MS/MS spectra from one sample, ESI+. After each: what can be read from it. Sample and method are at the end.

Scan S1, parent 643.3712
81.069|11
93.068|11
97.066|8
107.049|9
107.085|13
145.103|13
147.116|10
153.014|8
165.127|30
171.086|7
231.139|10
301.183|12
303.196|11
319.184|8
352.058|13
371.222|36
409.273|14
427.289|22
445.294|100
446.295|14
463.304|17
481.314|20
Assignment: Tentatively CC(C)(O)CCC(O)C(C)(OC1OC(CO)C(O)C(O)C1O)C1CCC2(O)C3=CC(=O)C4CC(O)C(O)CC4(C)C3CCC12C or a related isomer (C33H54O12, [M+H]+). Class: Steroids and steroid derivatives. Observed at 2.1 min.
Fragment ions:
  81.069 C6H9+
  97.066 C6H9O+
  107.049 C7H7O+
  107.085 C8H11+
  145.103 C11H13+
  147.116 C11H15+
  165.127 C11H17O+
  231.139 C15H19O2+
  301.183 C19H25O3+
  303.196 C19H27O3+
  427.289 C20H43O9+
  445.294 C27H41O5+
  463.304 C27H43O6+
  481.314 C27H45O7+
Ranked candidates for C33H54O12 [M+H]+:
  CC(C)(CCC(O)C(C)(O)C1CCC2(O)C3=CC(=O)C4CC(O)C(O)CC4(C)C3CCC12C)OC1OC(CO)C(O)C(O)C1O: 12%
  CC(C)(O)CCC(OC1OC(CO)C(O)C(O)C1O)C(C)(O)C1CCC2(O)C3=CC(=O)C4CC(O)C(O)CC4(C)C3CCC12C: 5%
  CC(C)(O)CCC(O)C(C)(OC1OC(CO)C(O)C(O)C1O)C1CCC2(O)C3=CC(=O)C4CC(O)C(O)CC4(C)C3CCC12C: 4%
  none of these: 79%

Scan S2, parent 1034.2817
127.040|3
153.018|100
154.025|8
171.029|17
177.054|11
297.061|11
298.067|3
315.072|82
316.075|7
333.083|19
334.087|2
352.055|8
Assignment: Likely formula C46H48O26 ([M+NH4]+, ion C46H52NO26+). Observed at 2.2 min.
Fragment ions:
  153.018 C7H5O4+
  171.029 C7H7O5+
  177.054 C10H9O3+
  297.061 C13H13O8+
  315.072 C13H15O9+
  333.083 C13H17O10+
  352.055 C11H14NO12+

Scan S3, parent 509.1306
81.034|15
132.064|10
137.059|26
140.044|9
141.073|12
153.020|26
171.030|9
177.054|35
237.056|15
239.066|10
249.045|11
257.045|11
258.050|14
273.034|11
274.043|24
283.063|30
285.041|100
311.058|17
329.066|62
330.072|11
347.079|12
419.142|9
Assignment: [M+H]+ of C23H24O13; probably O=C(OCC1OC(OC2CCC(=O)c3c(O)ccc(O)c32)C(O)C(O)C1O)c1cc(O)c(O)c(O)c1 or a near isomer. Class: Benzene and substituted derivatives. Observed at 2.2 min.
Fragment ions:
  81.034 C5H5O+
  137.059 C8H9O2+
  153.020 C7H5O4+
  171.030 C7H7O5+
  177.054 C10H9O3+
  237.056 C15H9O3+
  249.045 C5H13O11+
  257.045 C14H9O5+
  285.041 C15H9O6+
  329.066 C17H13O7+
  347.079 C17H15O8+
Ranked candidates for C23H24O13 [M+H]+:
  O=C(OCC1OC(OC2CCC(=O)c3c(O)ccc(O)c32)C(O)C(O)C1O)c1cc(O)c(O)c(O)c1: 88%
  none of these: 12%

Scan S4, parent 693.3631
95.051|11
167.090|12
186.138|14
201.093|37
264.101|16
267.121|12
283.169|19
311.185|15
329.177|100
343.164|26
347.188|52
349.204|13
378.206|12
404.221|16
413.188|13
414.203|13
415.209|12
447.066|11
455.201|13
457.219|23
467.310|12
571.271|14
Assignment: Ion formula probably C40H53O10+. Another ion of the same compound would help confirm this. Observed at 3.0 min.
Fragment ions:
  95.051 C6H7O+
  167.090 C6H15O5+
  201.093 C13H13O2+
  267.121 C14H19O5+
  283.169 C19H23O2+
  311.185 C17H27O5+
  343.164 C13H27O10+
  347.188 C20H27O5+
  349.204 C20H29O5+
  415.209 C24H31O6+
  457.219 C26H33O7+
  467.310 C30H43O4+

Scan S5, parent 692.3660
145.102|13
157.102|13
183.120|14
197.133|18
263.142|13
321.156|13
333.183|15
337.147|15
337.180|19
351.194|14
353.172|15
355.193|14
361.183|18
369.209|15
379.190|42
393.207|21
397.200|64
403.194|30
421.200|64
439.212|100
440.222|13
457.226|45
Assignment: Ion formula probably C36H54NO12+. Observed at 3.2 min.
Fragment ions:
  145.102 C11H13+
  157.102 C12H13+
  197.133 C15H17+
  263.142 C19H19O+
  321.156 C14H25O8+
  333.183 C23H25O2+
  337.180 C22H25O3+
  351.194 C23H27O3+
  353.172 C22H25O4+
  379.190 C24H27O4+
  397.200 C24H29O5+
  403.194 C19H31O9+
  439.212 C26H31O6+

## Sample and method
MS platform: Maxis II HD Bruker q-TOF
Run details: material: 3-(5,6-dihydroxyheptyl)-4-methyl-2H-furan-5-one; run type: standard
Data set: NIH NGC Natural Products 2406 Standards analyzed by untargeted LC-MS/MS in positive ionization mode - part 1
